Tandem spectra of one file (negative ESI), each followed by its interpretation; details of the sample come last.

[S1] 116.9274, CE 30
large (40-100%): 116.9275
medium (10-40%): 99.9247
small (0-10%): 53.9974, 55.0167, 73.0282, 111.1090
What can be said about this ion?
No confident formula. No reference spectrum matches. Elutes at 0.4 min.

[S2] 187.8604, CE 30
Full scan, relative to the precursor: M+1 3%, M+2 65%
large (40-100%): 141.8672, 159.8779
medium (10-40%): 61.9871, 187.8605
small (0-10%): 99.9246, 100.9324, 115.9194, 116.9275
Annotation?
Reads as inorganic or metal-containing ion. Elutes at 0.4 min.

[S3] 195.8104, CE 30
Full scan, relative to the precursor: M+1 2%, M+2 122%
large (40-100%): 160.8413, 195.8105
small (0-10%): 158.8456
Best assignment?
Reads as inorganic or metal-containing ion. Elutes at 0.4 min.

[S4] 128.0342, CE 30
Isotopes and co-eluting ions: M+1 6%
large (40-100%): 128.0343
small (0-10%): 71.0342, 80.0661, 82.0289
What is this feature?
Best ion formula, uncertain: C5H6NO3-. Elutes at 0.4 min.

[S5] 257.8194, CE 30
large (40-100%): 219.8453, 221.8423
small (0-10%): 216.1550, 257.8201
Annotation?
Reads as inorganic or metal-containing ion. A better scan would help confirm this. Elutes at 0.4 min.

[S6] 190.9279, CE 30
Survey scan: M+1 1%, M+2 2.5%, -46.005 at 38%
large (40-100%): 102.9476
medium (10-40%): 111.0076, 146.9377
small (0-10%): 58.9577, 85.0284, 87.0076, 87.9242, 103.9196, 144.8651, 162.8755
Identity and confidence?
Reads as inorganic or metal-containing ion. Elutes at 0.4 min.

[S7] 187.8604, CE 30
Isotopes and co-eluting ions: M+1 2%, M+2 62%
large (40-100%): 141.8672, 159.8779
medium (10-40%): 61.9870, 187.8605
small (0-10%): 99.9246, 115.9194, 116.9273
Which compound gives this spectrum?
Reads as inorganic or metal-containing ion. Elutes at 0.4 min.

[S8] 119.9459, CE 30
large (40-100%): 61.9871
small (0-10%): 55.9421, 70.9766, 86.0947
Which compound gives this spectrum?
Reads as inorganic or metal-containing ion. Elutes at 0.4 min.

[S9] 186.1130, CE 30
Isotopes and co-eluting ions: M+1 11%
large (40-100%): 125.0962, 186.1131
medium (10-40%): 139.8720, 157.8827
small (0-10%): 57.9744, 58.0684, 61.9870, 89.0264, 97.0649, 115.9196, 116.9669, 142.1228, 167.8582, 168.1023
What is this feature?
[M-H]- of C9H17NO3; best candidate, uncertain: 9-amino-9-oxononanoic acid, NC(=O)CCCCCCCC(=O)O. Elutes at 0.4 min.
Ranked candidates for C9H17NO3 [M-H]-: 9-amino-9-oxononanoic acid, NC(=O)CCCCCCCC(=O)O, p=0.59; 3-(2-amino-2-oxoethyl)-5-methylhexanoic acid, CC(C)CC(CC(N)=O)CC(=O)O, p=0.04; not listed, p=0.37
Peak assignments: 186.1131 = C9H16NO3- (precursor); 142.1228 = C8H16NO- (CO2 lost); 125.0962 = C8H13O- (CH3NO2 lost); 97.0649 = C6H9O- (C3H7NO2 lost)

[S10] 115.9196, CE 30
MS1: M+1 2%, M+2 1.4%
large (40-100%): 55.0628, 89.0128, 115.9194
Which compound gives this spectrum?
Reads as inorganic or metal-containing ion. A better scan would help confirm this. Elutes at 0.4 min.

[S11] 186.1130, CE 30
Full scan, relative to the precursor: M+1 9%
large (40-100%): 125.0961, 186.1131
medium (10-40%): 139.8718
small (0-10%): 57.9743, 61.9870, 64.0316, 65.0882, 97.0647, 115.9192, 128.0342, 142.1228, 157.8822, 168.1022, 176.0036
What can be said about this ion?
[M-H]- of C9H17NO3; best candidate, uncertain: 9-amino-9-oxononanoic acid, NC(=O)CCCCCCCC(=O)O. Elutes at 0.4 min.
Ranked candidates for C9H17NO3 [M-H]-: 9-amino-9-oxononanoic acid, NC(=O)CCCCCCCC(=O)O, p=0.59; 3-(2-amino-2-oxoethyl)-5-methylhexanoic acid, CC(C)CC(CC(N)=O)CC(=O)O, p=0.04; not listed, p=0.37
Peak assignments: 186.1131 = C9H16NO3- (precursor); 142.1228 = C8H16NO- (CO2 lost); 125.0961 = C8H13O- (CH3NO2 lost); 97.0647 = C6H9O- (C3H7NO2 lost)

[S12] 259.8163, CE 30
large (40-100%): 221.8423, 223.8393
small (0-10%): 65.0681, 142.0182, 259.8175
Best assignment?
Reads as inorganic or metal-containing ion. Elutes at 0.5 min.

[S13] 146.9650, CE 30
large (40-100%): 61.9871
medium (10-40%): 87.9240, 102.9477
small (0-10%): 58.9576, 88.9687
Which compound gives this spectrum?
Reads as inorganic or metal-containing ion. Elutes at 0.4 min.

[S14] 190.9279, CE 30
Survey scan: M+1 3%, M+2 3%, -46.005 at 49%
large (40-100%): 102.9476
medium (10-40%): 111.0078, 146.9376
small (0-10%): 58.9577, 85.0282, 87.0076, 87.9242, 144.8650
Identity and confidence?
Reads as inorganic or metal-containing ion. Elutes at 0.4 min.

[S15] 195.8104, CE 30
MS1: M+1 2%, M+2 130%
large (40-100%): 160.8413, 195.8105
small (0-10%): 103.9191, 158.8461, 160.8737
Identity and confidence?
Reads as inorganic or metal-containing ion. A better scan would help confirm this. Elutes at 0.4 min.

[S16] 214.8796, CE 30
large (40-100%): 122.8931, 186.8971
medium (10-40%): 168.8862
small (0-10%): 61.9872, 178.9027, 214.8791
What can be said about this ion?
Reads as inorganic or metal-containing ion. Elutes at 0.4 min.

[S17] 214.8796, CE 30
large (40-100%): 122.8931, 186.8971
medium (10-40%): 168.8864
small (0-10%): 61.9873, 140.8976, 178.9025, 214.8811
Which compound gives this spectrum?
Reads as inorganic or metal-containing ion. Elutes at 0.4 min.

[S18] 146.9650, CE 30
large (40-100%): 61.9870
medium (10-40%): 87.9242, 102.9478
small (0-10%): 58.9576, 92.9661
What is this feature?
Reads as inorganic or metal-containing ion. A better scan would help confirm this. Elutes at 0.4 min.

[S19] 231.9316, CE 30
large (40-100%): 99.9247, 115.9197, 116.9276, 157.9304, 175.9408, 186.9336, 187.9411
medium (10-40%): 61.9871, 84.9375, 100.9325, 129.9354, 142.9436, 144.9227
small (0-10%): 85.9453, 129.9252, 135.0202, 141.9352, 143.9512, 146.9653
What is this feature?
Reads as inorganic or metal-containing ion. Elutes at 0.4 min.

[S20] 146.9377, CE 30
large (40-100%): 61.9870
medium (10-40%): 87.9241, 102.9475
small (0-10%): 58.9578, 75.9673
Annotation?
Reads as inorganic or metal-containing ion. A better scan would help confirm this. The spectrum may be mixed. Elutes at 0.4 min.

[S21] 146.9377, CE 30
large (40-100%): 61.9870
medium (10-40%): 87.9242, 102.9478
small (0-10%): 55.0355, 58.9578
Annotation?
Reads as inorganic or metal-containing ion. A better scan would help confirm this. The spectrum may be mixed. Elutes at 0.4 min.

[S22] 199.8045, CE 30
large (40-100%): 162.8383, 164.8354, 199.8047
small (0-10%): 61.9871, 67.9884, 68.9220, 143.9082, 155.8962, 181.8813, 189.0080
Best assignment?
Reads as inorganic or metal-containing ion. A better scan would help confirm this. Elutes at 0.4 min.

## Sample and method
Organism: Arabidopsis thaliana
Instrument: Thermo Q Exactive HF hybrid Orbitrap
Material: plant tissue
Method: HILIC amide, negative mode
Dataset: Arabidopsis Nit1 knockout metabolomics
